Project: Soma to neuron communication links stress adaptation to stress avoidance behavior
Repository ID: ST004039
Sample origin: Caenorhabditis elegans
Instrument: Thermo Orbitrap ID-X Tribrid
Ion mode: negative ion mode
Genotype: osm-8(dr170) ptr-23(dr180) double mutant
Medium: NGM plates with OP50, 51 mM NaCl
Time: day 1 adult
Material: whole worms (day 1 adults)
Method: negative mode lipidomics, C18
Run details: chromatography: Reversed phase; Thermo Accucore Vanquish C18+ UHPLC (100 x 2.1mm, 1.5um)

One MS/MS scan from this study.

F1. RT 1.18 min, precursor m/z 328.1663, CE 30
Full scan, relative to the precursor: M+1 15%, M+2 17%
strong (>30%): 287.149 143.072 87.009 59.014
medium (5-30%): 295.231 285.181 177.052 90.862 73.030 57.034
No annotation.
